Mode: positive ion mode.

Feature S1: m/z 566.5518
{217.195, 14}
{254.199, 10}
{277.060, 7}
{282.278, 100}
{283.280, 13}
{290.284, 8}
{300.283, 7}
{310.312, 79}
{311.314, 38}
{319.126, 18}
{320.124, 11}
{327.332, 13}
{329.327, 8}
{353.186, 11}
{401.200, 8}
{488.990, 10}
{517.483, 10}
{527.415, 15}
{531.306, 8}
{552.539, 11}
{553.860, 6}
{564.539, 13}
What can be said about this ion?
Fragment formulas: 310.312 C20H40NO+, 290.284 C20H36N+, 282.278 C18H36NO+, 217.195 C16H25+. Best ion formula, uncertain: C36H72NO3+. (p = 0.64). It comes off at 11.0 min.

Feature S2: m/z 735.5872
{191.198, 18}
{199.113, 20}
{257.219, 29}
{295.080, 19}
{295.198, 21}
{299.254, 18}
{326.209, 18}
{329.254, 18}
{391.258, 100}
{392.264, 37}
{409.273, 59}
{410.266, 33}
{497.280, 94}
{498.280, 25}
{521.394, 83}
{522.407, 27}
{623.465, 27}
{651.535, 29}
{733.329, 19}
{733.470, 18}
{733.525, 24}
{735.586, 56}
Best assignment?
Best ion formula, uncertain: C43H79N2O7+. It comes off at 11.0 min.

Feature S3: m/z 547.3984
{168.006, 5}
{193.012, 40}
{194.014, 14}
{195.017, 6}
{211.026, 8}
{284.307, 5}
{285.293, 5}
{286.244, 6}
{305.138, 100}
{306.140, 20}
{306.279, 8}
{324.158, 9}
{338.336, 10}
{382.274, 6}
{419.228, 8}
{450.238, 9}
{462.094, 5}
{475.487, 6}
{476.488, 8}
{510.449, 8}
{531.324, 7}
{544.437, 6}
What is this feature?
[M+H]+ of C33H54O6; a weak lead is Tris(2-ethylhexyl)trimellitate, CCCCC(CC)COC(=O)c1ccc(C(=O)OCC(CC)CCCC)c(C(=O)OCC(CC)CCCC)c1 or something close to it. This scan alone may not settle the call. (p = 0.54). It comes off at 10.8 min.
Structure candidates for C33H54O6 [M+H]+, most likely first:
Tris(2-ethylhexyl)trimellitate, CCCCC(CC)COC(=O)c1ccc(C(=O)OCC(CC)CCCC)c(C(=O)OCC(CC)CCCC)c1, p=28%
trioctyl benzene-1,2,4-tricarboxylate, CCCCCCCCOC(=O)c1ccc(C(=O)OCCCCCCCC)c(C(=O)OCCCCCCCC)c1, p=23%
CCCCCC(C)COC(=O)c1ccc(C(=O)OCCC(C)CCCC)c(C(=O)OCCCCC(C)CC)c1, p=4%
something else, p=45%

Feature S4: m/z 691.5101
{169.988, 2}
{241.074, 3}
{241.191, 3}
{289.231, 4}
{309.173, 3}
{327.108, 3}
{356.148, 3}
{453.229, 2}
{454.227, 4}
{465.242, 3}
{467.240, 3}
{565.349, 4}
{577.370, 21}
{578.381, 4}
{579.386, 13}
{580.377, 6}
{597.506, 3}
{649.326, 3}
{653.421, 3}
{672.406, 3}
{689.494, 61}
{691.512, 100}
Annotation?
Best ion formula, uncertain: C39H72NaO8+. This ion alone may not settle the call. It comes off at 11.1 min.

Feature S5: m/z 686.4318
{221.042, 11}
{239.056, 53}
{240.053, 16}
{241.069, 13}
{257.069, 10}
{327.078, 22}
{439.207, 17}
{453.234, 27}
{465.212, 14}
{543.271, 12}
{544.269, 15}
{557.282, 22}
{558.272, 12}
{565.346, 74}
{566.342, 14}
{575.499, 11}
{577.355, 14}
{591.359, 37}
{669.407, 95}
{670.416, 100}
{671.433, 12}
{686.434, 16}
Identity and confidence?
Losses from the precursor: NH3 to 669.407. It comes off at 10.9 min.

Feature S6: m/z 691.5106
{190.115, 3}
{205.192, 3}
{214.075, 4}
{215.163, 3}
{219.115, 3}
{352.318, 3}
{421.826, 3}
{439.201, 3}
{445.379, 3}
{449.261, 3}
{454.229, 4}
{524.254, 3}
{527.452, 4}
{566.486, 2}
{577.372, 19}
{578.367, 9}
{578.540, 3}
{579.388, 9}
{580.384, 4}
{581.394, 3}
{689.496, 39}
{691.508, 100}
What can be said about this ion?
Best ion formula, uncertain: C39H72NaO8+. This ion alone may not settle the call. It comes off at 11.0 min.

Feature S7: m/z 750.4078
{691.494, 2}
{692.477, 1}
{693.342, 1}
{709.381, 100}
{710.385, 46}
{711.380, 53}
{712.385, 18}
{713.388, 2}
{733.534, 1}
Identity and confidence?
Unknown. It comes off at 10.9 min.

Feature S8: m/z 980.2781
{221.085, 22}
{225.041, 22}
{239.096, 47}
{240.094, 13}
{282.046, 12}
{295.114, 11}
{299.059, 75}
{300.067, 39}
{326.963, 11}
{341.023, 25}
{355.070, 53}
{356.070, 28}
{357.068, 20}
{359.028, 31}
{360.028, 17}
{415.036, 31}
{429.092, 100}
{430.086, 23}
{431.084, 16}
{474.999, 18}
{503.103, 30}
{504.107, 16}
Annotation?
Likely siloxane background ion. This scan alone may not settle the call. (p = 0.93). It comes off at 11.0 min.

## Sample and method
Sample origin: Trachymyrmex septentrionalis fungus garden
Acquired on: maXis
This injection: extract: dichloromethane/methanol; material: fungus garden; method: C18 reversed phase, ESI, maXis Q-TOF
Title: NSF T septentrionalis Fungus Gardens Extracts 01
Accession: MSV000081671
